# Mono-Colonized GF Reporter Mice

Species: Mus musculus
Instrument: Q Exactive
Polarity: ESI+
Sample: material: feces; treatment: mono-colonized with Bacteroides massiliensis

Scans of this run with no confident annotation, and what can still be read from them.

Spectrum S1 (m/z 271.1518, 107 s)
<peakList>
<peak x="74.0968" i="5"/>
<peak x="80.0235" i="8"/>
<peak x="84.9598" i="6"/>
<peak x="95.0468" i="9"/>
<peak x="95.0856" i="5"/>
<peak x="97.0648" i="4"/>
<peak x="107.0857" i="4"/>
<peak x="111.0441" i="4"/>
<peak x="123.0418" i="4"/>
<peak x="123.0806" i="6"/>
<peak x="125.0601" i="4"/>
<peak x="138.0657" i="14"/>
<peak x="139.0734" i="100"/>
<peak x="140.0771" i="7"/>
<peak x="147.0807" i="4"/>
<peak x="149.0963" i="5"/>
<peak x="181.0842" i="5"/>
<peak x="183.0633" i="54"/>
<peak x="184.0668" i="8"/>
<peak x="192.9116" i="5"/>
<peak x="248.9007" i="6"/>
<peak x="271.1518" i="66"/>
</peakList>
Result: Fragments with one fitting formula: 138.0657 C6H8N3O+. Formula: undetermined. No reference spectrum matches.

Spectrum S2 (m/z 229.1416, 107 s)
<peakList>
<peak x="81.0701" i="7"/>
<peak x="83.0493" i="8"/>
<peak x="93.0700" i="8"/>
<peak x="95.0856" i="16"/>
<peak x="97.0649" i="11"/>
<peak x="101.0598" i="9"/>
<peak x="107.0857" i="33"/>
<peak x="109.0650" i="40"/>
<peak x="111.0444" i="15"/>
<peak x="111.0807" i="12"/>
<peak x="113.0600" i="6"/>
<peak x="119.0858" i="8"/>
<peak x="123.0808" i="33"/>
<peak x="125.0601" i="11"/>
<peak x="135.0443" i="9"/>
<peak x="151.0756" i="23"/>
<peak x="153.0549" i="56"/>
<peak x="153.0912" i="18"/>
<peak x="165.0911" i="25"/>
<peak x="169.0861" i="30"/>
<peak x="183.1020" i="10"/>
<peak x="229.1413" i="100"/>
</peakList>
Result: Fragments with one fitting formula: 107.0857 C8H11+, 95.0856 C7H11+, 93.0700 C7H9+. Formula: undetermined. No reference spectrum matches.

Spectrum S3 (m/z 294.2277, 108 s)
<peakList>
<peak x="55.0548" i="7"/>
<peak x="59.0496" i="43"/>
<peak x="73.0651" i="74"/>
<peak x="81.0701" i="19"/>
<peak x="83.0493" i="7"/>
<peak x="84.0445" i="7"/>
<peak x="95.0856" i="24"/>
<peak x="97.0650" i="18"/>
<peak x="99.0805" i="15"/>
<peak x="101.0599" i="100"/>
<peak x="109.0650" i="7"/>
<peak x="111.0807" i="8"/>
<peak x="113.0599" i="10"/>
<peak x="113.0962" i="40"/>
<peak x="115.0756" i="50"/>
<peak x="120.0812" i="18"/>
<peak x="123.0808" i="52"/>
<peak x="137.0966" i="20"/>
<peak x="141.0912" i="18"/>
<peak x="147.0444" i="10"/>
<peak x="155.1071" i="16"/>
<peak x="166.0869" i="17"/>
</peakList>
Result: Likely formula C14H28O5 ([M+NH4]+, ion C14H32NO5+).
Peak formulas, by exact mass: 55.0548: C4H7+; 59.0496: C3H7O+; 73.0651: C4H9O+; 81.0701: C6H9+; 83.0493: C5H7O+; 95.0856: C7H11+; 97.0650: C6H9O+; 99.0805: C6H11O+; 101.0599: C5H9O2+; 109.0650: C7H9O+; 111.0807: C7H11O+; 113.0599: C6H9O2+; 113.0962: C7H13O+; 115.0756: C6H11O2+; 141.0912: C8H13O2+; 155.1071: C9H15O2+

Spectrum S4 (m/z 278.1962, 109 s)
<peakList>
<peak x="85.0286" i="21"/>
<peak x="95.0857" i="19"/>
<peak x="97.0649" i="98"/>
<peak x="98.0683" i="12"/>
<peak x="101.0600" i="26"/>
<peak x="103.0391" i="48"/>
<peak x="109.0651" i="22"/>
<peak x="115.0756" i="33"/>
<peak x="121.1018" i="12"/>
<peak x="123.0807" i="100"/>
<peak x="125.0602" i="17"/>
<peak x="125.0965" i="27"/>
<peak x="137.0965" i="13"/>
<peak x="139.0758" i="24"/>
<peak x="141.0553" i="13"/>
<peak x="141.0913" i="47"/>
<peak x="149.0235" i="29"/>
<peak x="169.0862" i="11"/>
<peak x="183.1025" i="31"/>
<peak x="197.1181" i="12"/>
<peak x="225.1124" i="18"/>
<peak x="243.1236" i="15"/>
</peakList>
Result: Likely formula C13H24O5 ([M+NH4]+, ion C13H28NO5+).
Peak formulas, by exact mass: 85.0286: C4H5O2+; 95.0857: C7H11+; 97.0649: C6H9O+; 101.0600: C5H9O2+; 103.0391: C4H7O3+; 109.0651: C7H9O+; 115.0756: C6H11O2+; 125.0602: C7H9O2+; 125.0965: C8H13O+; 139.0758: C8H11O2+; 141.0553: C7H9O3+; 141.0913: C8H13O2+; 183.1025: C10H15O3+; 197.1181: C11H17O3+

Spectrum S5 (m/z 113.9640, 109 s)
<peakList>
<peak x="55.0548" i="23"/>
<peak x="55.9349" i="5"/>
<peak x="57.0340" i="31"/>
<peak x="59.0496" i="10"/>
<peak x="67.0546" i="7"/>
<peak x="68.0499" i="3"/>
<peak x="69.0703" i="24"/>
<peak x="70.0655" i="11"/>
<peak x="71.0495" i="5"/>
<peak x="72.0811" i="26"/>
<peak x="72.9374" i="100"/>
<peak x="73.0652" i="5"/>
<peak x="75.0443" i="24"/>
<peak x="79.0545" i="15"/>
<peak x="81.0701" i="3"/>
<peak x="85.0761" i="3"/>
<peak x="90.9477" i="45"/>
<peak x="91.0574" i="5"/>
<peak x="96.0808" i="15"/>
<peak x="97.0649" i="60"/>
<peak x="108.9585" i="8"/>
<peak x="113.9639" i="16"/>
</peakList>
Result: Reads as iron adduct ion (FeC2H4NO+). This scan alone may not settle the call.

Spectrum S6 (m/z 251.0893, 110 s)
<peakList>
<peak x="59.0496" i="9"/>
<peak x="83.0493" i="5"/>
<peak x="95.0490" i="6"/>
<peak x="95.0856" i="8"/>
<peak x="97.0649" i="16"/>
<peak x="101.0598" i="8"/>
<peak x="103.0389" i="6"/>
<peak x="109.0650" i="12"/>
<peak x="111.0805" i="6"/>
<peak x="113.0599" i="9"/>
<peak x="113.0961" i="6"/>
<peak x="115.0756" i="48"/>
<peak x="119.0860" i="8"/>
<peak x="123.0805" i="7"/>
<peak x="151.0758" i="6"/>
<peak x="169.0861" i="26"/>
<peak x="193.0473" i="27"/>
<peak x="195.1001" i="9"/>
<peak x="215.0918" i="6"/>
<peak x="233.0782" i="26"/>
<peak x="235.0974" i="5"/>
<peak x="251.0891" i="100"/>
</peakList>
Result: Likely formula C11H16O5 ([M+Na]+, ion C11H16NaO5+).
Peak formulas, by exact mass: 59.0496: C3H7O+; 83.0493: C5H7O+; 95.0490: C6H7O+; 95.0856: C7H11+; 97.0649: C6H9O+; 101.0598: C5H9O2+; 103.0389: C4H7O3+; 109.0650: C7H9O+; 111.0805: C7H11O+; 113.0599: C6H9O2+; 113.0961: C7H13O+; 115.0756: C6H11O2+; 119.0860: C9H11+; 151.0758: C9H11O2+; 169.0861: C9H13O3+; 193.0473: C8H10NaO4+; 195.1001: C9H16NaO3+; 215.0918: C10H15O5+; 233.0782: C11H14NaO4+; 251.0891: C11H16NaO5+ precursor

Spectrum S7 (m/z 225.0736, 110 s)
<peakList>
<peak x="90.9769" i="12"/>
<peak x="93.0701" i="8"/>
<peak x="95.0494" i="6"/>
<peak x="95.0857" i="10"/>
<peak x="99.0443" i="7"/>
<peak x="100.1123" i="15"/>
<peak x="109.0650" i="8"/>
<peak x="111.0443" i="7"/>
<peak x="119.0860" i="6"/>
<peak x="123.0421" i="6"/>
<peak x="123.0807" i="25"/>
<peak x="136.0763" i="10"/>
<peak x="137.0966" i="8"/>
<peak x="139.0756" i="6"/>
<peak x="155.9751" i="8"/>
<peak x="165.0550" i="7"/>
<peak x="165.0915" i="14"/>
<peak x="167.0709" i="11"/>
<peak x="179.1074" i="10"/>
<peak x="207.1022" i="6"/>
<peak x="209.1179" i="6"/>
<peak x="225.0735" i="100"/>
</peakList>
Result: Ion formula probably C9H14NaO5+.
Peak formulas, by exact mass: 93.0701: C7H9+; 95.0494: C6H7O+; 95.0857: C7H11+; 99.0443: C5H7O2+; 109.0650: C7H9O+; 111.0443: C6H7O2+; 123.0421: C5H8NaO2+; 139.0756: C8H11O2+; 165.0550: C9H9O3+; 167.0709: C9H11O3+; 225.0735: C9H14NaO5+ precursor

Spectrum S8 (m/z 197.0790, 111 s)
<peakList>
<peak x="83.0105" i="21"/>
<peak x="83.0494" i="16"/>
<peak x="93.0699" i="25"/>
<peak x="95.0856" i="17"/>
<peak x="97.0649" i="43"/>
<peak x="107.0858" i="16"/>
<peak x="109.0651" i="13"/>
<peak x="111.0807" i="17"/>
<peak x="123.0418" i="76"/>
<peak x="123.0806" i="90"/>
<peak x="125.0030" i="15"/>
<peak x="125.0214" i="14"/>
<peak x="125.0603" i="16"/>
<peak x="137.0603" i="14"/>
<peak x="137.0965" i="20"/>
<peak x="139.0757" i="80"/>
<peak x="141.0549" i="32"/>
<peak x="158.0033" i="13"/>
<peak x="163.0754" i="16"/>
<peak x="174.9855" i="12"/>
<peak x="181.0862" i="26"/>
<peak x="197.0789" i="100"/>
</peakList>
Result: Ion formula probably C8H14NaO4+. This ion alone may not settle the call.
Peak formulas, by exact mass: 83.0105: C2H4NaO2+; 83.0494: C5H7O+; 93.0699: C7H9+; 95.0856: C7H11+; 97.0649: C6H9O+; 109.0651: C7H9O+; 111.0807: C7H11O+; 123.0418: C5H8NaO2+; 125.0214: C4H6NaO3+; 125.0603: C7H9O2+; 137.0603: C8H9O2+; 139.0757: C8H11O2+; 141.0549: C7H9O3+; 197.0789: C8H14NaO4+ precursor

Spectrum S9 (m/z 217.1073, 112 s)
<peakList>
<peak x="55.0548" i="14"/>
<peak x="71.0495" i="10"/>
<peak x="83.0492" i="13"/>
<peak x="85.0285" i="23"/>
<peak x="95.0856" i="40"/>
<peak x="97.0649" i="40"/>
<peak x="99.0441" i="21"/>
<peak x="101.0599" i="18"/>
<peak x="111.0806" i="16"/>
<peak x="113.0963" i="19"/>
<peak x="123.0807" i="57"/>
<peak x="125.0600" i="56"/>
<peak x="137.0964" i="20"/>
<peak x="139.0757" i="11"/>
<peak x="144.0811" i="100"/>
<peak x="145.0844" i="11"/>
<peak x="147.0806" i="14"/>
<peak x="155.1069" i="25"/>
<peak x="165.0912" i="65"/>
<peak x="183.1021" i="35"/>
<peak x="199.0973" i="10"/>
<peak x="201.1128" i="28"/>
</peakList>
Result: Ion formula C10H17O5+; adduct and structure open. This ion alone may not settle the call.
Peak formulas, by exact mass: 55.0548: C4H7+; 71.0495: C4H7O+; 83.0492: C5H7O+; 85.0285: C4H5O2+; 95.0856: C7H11+; 97.0649: C6H9O+; 99.0441: C5H7O2+; 101.0599: C5H9O2+; 111.0806: C7H11O+; 113.0963: C7H13O+; 125.0600: C7H9O2+; 139.0757: C8H11O2+; 155.1069: C9H15O2+; 199.0973: C10H15O4+

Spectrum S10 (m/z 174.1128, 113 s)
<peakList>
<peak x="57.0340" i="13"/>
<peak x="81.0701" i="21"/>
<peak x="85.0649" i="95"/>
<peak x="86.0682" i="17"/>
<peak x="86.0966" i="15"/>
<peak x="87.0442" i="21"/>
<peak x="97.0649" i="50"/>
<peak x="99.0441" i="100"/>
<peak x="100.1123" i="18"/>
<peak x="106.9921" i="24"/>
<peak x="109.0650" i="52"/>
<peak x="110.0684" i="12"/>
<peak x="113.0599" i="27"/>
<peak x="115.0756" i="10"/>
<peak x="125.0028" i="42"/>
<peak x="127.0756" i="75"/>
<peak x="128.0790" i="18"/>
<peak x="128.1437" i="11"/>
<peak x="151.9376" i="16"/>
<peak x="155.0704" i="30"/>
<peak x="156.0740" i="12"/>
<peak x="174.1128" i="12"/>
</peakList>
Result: Likely formula C8H12O3 ([M+NH4]+, ion C8H16NO3+).
Peak formulas, by exact mass: 57.0340: C3H5O+; 81.0701: C6H9+; 85.0649: C5H9O+; 87.0442: C4H7O2+; 97.0649: C6H9O+; 99.0441: C5H7O2+; 109.0650: C7H9O+; 113.0599: C6H9O2+; 115.0756: C6H11O2+; 127.0756: C7H11O2+; 174.1128: C8H16NO3+ precursor

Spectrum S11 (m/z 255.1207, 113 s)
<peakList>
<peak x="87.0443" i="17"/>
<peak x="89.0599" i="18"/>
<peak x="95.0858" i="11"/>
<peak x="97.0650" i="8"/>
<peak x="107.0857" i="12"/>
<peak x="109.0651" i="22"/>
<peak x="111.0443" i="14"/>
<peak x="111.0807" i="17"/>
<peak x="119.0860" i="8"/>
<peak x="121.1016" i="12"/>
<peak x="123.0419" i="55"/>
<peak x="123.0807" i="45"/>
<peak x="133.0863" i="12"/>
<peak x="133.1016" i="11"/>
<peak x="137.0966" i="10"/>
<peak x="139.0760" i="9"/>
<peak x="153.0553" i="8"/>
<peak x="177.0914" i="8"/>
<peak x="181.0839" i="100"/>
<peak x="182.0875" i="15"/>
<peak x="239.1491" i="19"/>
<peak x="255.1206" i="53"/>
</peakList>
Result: Ion formula probably C11H20NaO5+.
Peak formulas, by exact mass: 87.0443: C4H7O2+; 89.0599: C4H9O2+; 95.0858: C7H11+; 97.0650: C6H9O+; 107.0857: C8H11+; 109.0651: C7H9O+; 111.0443: C6H7O2+; 111.0807: C7H11O+; 119.0860: C9H11+; 123.0419: C5H8NaO2+; 133.0863: C6H13O3+; 133.1016: C10H13+; 139.0760: C8H11O2+; 153.0553: C8H9O3+; 177.0914: C11H13O2+; 181.0839: C8H14NaO3+; 255.1206: C11H20NaO5+ precursor

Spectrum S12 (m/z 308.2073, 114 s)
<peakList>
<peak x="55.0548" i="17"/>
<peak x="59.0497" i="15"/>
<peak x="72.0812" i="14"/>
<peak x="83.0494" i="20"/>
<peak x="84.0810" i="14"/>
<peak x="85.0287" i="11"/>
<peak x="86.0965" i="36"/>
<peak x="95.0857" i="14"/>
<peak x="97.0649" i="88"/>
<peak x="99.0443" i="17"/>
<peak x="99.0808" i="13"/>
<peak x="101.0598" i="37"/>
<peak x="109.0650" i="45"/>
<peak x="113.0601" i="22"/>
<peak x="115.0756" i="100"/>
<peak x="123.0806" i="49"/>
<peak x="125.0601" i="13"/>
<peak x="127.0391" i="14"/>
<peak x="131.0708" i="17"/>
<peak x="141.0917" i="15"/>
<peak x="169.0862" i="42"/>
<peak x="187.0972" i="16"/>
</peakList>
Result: Ion formula probably C14H30NO6+.
Peak formulas, by exact mass: 55.0548: C4H7+; 59.0497: C3H7O+; 83.0494: C5H7O+; 85.0287: C4H5O2+; 95.0857: C7H11+; 97.0649: C6H9O+; 99.0443: C5H7O2+; 99.0808: C6H11O+; 101.0598: C5H9O2+; 109.0650: C7H9O+; 113.0601: C6H9O2+; 115.0756: C6H11O2+; 125.0601: C7H9O2+; 127.0391: C6H7O3+; 131.0708: C6H11O3+; 141.0917: C8H13O2+; 169.0862: C9H13O3+

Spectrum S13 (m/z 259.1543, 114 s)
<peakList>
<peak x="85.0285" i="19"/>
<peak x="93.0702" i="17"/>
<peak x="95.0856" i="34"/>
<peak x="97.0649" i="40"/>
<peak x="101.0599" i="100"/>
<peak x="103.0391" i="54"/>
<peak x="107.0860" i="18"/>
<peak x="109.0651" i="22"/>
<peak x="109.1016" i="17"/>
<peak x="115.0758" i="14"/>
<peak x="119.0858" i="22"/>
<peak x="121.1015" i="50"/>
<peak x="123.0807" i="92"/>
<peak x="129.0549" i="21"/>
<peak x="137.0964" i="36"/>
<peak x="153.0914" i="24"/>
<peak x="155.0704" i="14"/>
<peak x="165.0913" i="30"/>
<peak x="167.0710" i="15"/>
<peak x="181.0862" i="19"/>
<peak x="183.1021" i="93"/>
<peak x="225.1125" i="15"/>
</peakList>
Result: Fragments with one fitting formula: 129.0549 C6H9O3+, 115.0758 C6H11O2+, 109.1016 C8H13+, 109.0651 C7H9O+, 107.0860 C8H11+, 103.0391 C4H7O3+, 101.0599 C5H9O2+, 97.0649 C6H9O+, 95.0856 C7H11+, 93.0702 C7H9+, 85.0285 C4H5O2+. Formula: undetermined. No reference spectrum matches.

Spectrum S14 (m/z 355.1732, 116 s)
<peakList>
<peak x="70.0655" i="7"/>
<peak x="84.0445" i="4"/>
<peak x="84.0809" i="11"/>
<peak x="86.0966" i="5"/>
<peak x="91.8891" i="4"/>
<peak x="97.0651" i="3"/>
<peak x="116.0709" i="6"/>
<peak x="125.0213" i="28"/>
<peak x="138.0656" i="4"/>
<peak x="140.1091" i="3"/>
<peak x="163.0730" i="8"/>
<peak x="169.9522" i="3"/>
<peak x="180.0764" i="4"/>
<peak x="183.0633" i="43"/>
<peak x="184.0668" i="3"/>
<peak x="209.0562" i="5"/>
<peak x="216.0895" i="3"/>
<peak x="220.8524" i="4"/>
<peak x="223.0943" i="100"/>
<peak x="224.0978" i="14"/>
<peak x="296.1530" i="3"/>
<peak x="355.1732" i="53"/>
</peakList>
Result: Fragments with one fitting formula: 116.0709 C5H10NO2+, 86.0966 C5H12N+, 84.0809 C5H10N+, 70.0655 C4H8N+. Formula: undetermined. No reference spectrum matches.

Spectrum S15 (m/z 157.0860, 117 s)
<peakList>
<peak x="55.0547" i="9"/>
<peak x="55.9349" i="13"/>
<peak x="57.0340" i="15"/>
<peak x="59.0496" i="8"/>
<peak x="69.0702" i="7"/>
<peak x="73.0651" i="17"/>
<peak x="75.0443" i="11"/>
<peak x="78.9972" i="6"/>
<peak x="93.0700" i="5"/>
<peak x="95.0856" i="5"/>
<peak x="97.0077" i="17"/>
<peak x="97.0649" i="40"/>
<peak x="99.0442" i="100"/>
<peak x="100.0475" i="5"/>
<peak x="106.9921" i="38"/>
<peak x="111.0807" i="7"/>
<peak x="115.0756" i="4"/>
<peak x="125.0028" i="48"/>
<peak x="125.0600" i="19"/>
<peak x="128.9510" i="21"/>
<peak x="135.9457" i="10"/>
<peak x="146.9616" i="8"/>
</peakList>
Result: Ion formula probably C8H13O3+.
Peak formulas, by exact mass: 55.0547: C4H7+; 57.0340: C3H5O+; 59.0496: C3H7O+; 69.0702: C5H9+; 73.0651: C4H9O+; 75.0443: C3H7O2+; 93.0700: C7H9+; 95.0856: C7H11+; 97.0649: C6H9O+; 99.0442: C5H7O2+; 111.0807: C7H11O+; 115.0756: C6H11O2+; 125.0600: C7H9O2+

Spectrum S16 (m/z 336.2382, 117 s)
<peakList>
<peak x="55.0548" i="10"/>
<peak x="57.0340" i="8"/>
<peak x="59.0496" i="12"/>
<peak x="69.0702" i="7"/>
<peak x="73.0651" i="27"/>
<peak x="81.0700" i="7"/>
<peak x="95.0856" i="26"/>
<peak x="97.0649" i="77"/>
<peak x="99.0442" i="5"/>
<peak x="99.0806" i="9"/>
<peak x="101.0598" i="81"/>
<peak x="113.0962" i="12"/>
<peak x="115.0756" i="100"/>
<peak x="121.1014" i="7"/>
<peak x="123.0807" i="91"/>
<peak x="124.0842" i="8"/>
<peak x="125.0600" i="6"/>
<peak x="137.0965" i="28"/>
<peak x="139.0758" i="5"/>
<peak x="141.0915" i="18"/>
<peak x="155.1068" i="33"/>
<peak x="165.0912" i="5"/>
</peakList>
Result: Likely formula C16H30O6 ([M+NH4]+, ion C16H34NO6+).
Peak formulas, by exact mass: 55.0548: C4H7+; 57.0340: C3H5O+; 59.0496: C3H7O+; 69.0702: C5H9+; 73.0651: C4H9O+; 81.0700: C6H9+; 95.0856: C7H11+; 97.0649: C6H9O+; 99.0442: C5H7O2+; 99.0806: C6H11O+; 101.0598: C5H9O2+; 113.0962: C7H13O+; 115.0756: C6H11O2+; 125.0600: C7H9O2+; 139.0758: C8H11O2+; 141.0915: C8H13O2+; 155.1068: C9H15O2+; 165.0912: C10H13O2+

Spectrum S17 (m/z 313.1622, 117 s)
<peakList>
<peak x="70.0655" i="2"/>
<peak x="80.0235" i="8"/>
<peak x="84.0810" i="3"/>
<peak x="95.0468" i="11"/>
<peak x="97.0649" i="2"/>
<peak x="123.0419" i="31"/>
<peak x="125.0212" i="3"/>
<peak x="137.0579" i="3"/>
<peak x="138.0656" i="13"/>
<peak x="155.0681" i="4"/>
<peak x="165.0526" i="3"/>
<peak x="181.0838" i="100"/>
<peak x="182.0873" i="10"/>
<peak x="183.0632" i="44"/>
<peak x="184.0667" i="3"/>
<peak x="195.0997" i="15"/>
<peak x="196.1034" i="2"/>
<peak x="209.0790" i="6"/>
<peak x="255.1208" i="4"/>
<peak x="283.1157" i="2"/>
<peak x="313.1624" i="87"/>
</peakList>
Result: Likely formula C14H26O6 ([M+Na]+, ion C14H26NaO6+).
Peak formulas, by exact mass: 95.0468: C4H8NaO+; 123.0419: C5H8NaO2+; 181.0838: C8H14NaO3+; 183.0632: C7H12NaO4+; 195.0997: C9H16NaO3+; 209.0790: C9H14NaO4+; 313.1624: C14H26NaO6+ precursor

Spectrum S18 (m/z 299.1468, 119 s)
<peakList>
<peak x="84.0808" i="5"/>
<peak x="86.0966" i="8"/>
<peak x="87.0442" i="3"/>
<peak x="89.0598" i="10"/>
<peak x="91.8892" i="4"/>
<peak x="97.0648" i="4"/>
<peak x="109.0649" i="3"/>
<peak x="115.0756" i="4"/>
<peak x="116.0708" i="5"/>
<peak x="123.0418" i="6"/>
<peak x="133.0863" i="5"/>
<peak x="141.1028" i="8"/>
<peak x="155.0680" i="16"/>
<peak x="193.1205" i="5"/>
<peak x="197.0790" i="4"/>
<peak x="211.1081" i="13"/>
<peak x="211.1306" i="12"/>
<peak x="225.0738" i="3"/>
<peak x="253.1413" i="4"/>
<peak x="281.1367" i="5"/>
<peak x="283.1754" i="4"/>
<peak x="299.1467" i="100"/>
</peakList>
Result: Losses from the precursor: H2O to 281.1367, CH2O2 to 253.1413. Candidate ion formulas, none certain: C11H19N6O4+ (92% of fragment height). The first would be C11H18N6O4 as [M+H]+. If C11H19N6O4+: fragment formulas: 281.1367 C11H17N6O3+, 253.1413 C10H17N6O2+, 225.0738 C7H9N6O3+, 211.1306 C8H15N6O+, 197.0790 C6H9N6O2+, 193.1205 C8H13N6+, 141.1028 C7H13N2O+, 133.0863 C6H13O3+, 116.0708 C5H10NO2+, 115.0756 C6H11O2+, 109.0649 C7H9O+, 97.0648 C6H9O+, 89.0598 C4H9O2+, 87.0442 C4H7O2+, 86.0966 C5H12N+, 84.0808 C5H10N+. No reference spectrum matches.

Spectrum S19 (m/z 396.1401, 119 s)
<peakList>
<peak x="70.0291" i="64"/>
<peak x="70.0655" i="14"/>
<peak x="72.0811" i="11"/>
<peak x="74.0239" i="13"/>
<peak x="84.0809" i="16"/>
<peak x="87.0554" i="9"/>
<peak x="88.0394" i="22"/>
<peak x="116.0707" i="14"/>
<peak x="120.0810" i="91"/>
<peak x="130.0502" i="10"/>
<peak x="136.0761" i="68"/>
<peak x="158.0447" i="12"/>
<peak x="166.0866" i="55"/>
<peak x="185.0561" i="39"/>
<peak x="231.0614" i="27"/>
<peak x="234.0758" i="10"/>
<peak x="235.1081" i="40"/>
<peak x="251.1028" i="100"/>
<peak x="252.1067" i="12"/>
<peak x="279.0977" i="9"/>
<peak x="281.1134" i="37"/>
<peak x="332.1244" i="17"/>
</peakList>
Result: [M+H]+ of C17H21N3O8; a weak lead is Asp-Asp-Phe, NC(CC(=O)O)C(=O)NC(CC(=O)O)C(=O)NC(Cc1ccccc1)C(=O)O or something close to it.
Peak formulas, by exact mass: 70.0291: C3H4NO+; 70.0655: C4H8N+; 72.0811: C4H10N+; 74.0239: C2H4NO2+; 84.0809: C5H10N+; 87.0554: C3H7N2O+; 88.0394: C3H6NO2+; 116.0707: C5H10NO2+; 120.0810: C8H10N+; 130.0502: C5H8NO3+; 136.0761: C8H10NO+; 158.0447: C6H8NO4+; 166.0866: C9H12NO2+; 185.0561: C7H9N2O4+; 231.0614: C8H11N2O6+; 234.0758: C12H12NO4+; 235.1081: C12H15N2O3+; 251.1028: C12H15N2O4+; 279.0977: C13H15N2O5+; 281.1134: C13H17N2O5+; 332.1244: C16H18N3O5+
Candidates for C17H21N3O8 [M+H]+, with the chance of each: NC(CC(=O)NC(CC(=O)O)C(=O)NC(Cc1ccccc1)C(=O)O)C(=O)O 20%; Asp-Asp-Phe, NC(CC(=O)O)C(=O)NC(CC(=O)O)C(=O)NC(Cc1ccccc1)C(=O)O 16%; other 64%

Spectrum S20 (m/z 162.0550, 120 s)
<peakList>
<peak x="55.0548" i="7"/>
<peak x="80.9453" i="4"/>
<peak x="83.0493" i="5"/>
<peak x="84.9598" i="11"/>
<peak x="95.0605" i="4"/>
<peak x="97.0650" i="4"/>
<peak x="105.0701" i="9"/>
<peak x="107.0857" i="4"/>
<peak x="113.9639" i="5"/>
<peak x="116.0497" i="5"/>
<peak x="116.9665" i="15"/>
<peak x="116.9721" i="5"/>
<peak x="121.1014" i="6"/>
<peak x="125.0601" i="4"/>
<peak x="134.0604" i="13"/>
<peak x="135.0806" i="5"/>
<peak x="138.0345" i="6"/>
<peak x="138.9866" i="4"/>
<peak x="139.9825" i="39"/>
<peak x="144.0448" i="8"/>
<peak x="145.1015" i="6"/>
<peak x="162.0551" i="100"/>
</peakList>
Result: Likely formula C9H7NO2 ([M+H]+, ion C9H8NO2+).

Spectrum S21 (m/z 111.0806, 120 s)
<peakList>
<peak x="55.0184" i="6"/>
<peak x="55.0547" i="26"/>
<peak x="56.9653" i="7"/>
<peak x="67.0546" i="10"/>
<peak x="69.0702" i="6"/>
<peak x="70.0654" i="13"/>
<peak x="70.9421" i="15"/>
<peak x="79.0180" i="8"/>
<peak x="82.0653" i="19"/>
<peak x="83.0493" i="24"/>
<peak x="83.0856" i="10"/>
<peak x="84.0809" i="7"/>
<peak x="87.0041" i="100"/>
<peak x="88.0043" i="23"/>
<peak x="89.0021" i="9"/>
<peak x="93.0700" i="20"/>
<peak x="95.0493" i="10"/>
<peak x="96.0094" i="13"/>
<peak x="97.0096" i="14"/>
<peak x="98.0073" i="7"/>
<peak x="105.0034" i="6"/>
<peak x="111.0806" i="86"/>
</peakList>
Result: Losses from the precursor: H2O to 93.0700, C2H4 to 83.0493. Fragments with one fitting formula: 95.0493 C6H7O+, 93.0700 C7H9+, 83.0856 C6H11+, 83.0493 C5H7O+, 82.0653 C5H8N+, 70.0654 C4H8N+, 69.0702 C5H9+, 67.0546 C5H7+, 55.0547 C4H7+, 55.0184 C3H3O+. Formula: undetermined. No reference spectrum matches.

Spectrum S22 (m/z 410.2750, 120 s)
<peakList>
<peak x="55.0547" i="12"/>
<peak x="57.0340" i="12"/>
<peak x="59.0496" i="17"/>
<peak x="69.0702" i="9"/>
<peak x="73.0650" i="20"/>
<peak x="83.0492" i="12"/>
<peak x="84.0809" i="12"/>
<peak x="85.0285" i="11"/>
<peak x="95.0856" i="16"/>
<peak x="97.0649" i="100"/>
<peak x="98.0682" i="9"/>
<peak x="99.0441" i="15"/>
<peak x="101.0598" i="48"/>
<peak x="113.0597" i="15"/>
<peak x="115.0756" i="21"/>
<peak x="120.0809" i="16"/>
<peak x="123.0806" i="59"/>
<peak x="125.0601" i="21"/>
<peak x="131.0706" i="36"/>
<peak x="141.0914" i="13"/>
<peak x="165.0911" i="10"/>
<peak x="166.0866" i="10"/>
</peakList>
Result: Likely formula C19H36O8 ([M+NH4]+, ion C19H40NO8+).
Peak formulas, by exact mass: 55.0547: C4H7+; 57.0340: C3H5O+; 59.0496: C3H7O+; 69.0702: C5H9+; 73.0650: C4H9O+; 83.0492: C5H7O+; 85.0285: C4H5O2+; 95.0856: C7H11+; 97.0649: C6H9O+; 99.0441: C5H7O2+; 101.0598: C5H9O2+; 113.0597: C6H9O2+; 115.0756: C6H11O2+; 125.0601: C7H9O2+; 131.0706: C6H11O3+; 141.0914: C8H13O2+; 165.0911: C10H13O2+; 166.0866: C9H12NO2+
